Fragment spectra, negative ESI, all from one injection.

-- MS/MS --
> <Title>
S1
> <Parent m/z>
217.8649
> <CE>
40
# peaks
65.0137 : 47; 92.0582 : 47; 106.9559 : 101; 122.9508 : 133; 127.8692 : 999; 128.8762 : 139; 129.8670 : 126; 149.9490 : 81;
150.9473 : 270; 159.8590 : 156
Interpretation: Reads as inorganic or metal-containing ion. Eluted at 4.3 min.

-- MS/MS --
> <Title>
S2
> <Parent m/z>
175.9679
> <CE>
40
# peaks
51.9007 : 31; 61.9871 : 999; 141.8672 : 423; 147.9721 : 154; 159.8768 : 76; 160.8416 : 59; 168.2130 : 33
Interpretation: Reads as inorganic or metal-containing ion. Eluted at 4.3 min.

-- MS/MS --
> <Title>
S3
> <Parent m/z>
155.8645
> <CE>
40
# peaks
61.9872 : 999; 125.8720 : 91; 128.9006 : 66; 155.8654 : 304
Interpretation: Reads as inorganic or metal-containing ion. The spectrum may be mixed. Eluted at 4.3 min.

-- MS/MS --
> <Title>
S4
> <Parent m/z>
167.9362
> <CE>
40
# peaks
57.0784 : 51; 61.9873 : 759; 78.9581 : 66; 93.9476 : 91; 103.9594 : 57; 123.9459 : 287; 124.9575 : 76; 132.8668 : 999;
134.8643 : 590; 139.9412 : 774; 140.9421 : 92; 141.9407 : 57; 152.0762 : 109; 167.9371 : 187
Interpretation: Reads as inorganic or metal-containing ion. Eluted at 4.3 min.

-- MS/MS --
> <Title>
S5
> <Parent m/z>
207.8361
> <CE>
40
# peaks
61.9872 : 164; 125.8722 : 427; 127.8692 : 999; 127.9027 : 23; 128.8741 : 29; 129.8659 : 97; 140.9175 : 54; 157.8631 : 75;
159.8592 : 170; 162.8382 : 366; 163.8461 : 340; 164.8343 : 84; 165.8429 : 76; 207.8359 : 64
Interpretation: Reads as inorganic or metal-containing ion. Eluted at 4.3 min.

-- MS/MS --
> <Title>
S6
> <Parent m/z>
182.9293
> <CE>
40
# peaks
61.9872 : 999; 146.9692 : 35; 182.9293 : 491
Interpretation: Reads as inorganic or metal-containing ion. Eluted at 4.3 min.

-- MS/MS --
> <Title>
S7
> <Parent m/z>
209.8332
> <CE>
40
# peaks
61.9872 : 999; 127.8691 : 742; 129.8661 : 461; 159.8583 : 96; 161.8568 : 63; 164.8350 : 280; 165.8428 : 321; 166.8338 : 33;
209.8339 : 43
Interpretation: Reads as inorganic or metal-containing ion. The spectrum may be mixed. Eluted at 4.3 min.

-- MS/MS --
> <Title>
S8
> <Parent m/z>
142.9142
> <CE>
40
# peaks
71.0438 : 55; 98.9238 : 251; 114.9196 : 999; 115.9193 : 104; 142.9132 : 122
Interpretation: Reads as inorganic or metal-containing ion. Eluted at 4.3 min.

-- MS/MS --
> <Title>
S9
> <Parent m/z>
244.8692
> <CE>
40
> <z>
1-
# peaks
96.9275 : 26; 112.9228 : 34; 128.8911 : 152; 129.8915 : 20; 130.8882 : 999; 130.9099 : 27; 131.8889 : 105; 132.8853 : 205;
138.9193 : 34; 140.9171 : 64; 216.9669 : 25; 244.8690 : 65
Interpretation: Reads as inorganic or metal-containing ion. Eluted at 4.3 min.

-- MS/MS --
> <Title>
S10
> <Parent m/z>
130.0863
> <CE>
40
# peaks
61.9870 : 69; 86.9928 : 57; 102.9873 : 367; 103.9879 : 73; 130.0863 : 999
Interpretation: Best ion formula, uncertain: C6H12NO2-. Eluted at 4.3 min.

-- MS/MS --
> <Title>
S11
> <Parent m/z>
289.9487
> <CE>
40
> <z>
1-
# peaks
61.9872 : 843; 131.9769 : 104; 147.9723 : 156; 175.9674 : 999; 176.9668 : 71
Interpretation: Reads as inorganic or metal-containing ion. Eluted at 4.3 min.

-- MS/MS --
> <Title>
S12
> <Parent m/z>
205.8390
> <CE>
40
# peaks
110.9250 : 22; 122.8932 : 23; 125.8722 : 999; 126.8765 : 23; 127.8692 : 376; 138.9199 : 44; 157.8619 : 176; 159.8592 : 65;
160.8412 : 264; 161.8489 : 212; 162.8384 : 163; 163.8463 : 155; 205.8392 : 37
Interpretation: Reads as inorganic or metal-containing ion. Eluted at 4.3 min.

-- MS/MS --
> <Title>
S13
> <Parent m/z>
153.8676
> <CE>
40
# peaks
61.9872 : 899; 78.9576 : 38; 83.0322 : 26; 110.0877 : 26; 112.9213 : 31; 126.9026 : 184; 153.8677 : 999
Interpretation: Reads as inorganic or metal-containing ion. Eluted at 4.3 min.

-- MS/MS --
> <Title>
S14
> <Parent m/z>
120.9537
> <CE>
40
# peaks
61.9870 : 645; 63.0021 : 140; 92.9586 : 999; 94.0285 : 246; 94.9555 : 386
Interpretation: Reads as inorganic or metal-containing ion. Eluted at 4.3 min.

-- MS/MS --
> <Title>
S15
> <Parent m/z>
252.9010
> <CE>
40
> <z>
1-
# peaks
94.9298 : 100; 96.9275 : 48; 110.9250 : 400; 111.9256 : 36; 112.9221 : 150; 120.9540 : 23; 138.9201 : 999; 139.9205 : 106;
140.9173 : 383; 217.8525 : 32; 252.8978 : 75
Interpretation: Reads as inorganic or metal-containing ion. Eluted at 4.3 min.

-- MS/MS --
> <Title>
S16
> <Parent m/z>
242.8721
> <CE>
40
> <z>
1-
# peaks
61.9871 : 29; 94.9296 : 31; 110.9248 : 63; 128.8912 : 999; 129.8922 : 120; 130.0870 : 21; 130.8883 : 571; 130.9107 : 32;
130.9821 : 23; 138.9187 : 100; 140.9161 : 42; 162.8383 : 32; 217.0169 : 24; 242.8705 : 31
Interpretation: Reads as inorganic or metal-containing ion. Eluted at 4.3 min.

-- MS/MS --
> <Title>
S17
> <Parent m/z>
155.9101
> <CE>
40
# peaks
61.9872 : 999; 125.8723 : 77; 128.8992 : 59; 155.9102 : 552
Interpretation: Reads as inorganic or metal-containing ion. Eluted at 4.3 min.

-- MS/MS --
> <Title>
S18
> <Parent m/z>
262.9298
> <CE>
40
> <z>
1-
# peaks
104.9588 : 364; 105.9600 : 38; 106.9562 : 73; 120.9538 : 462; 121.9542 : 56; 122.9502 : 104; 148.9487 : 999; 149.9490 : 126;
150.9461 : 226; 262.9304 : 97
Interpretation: Reads as inorganic or metal-containing ion. Eluted at 4.3 min.

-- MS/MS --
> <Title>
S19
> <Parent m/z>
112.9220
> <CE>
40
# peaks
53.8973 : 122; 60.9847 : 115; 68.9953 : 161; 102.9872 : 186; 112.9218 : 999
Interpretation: Reads as inorganic or metal-containing ion. The spectrum may be mixed. Eluted at 4.3 min.

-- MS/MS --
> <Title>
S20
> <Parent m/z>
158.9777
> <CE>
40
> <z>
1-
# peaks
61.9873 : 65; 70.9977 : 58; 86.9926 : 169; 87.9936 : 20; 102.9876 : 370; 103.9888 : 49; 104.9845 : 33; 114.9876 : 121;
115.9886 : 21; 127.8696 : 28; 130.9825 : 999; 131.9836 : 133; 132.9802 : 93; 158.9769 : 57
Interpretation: Mass differences fit CO to 130.9825, CO2 to 114.9876. Eluted at 4.3 min.

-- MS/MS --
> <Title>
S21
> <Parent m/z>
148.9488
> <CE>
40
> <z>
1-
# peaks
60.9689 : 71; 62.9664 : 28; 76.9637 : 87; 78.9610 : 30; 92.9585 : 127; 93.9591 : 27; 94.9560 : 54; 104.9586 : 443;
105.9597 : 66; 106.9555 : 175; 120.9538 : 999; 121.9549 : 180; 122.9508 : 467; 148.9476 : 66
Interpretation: Reads as inorganic or metal-containing ion. Eluted at 4.3 min.

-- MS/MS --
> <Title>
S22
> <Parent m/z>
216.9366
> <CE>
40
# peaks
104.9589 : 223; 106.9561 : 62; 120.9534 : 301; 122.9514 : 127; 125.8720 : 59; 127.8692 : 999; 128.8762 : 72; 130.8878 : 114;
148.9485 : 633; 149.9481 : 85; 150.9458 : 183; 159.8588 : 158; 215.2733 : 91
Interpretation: Reads as inorganic or metal-containing ion. Eluted at 4.3 min.

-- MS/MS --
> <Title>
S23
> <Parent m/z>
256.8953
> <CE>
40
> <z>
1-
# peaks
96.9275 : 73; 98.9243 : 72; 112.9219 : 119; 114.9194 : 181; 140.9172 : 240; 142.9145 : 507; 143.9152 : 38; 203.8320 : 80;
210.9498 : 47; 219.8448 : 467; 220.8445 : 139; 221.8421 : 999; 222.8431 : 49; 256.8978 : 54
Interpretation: Reads as inorganic or metal-containing ion. Eluted at 4.3 min.

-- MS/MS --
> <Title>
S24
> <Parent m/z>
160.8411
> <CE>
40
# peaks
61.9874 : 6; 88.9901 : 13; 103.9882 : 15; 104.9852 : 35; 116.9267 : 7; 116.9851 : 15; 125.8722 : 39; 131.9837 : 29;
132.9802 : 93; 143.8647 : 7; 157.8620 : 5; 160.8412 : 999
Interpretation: Reads as inorganic or metal-containing ion. Eluted at 4.3 min.

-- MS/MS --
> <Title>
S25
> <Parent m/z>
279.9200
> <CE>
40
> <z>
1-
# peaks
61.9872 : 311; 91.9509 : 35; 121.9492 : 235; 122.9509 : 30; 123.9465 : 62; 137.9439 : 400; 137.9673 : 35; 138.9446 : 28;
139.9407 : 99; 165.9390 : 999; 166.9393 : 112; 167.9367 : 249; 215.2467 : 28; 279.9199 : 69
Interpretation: Reads as inorganic or metal-containing ion. Eluted at 4.3 min.

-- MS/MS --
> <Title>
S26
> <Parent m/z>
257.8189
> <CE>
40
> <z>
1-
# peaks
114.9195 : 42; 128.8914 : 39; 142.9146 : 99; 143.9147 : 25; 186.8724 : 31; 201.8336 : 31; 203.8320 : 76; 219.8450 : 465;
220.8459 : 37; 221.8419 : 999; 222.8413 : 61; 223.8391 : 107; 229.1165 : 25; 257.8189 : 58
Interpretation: Reads as inorganic or metal-containing ion. Eluted at 4.3 min.

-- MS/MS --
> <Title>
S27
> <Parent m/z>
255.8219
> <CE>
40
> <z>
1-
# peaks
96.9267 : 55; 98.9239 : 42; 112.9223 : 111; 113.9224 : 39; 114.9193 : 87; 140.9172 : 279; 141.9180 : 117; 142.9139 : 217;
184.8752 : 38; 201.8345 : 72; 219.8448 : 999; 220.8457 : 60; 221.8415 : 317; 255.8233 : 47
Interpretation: Reads as inorganic or metal-containing ion. Eluted at 4.3 min.

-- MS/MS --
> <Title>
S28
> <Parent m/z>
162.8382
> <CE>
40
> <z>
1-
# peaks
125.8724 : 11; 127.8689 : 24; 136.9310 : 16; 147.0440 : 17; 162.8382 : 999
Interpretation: Reads as inorganic or metal-containing ion. Eluted at 4.3 min.

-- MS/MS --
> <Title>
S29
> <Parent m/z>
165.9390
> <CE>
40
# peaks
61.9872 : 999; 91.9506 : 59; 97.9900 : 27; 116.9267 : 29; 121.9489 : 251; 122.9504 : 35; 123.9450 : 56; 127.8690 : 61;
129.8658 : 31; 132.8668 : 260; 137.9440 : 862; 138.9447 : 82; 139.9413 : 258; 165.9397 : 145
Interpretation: Reads as inorganic or metal-containing ion. Eluted at 4.3 min.

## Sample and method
Sample origin: Homo sapiens
MS platform: Thermo Q Exactive HF-X Orbitrap
Sample: method: negative ion mode; genotype: non-targeting control shRNA; strain: SNU-668 Erastin-resistant; material: gastric cancer cells; sample source: NC1; chromatography: Reversed phase; ACQUITY UPLC HSS T3 (100 x 2.1 mm, 1.8 µm)
Data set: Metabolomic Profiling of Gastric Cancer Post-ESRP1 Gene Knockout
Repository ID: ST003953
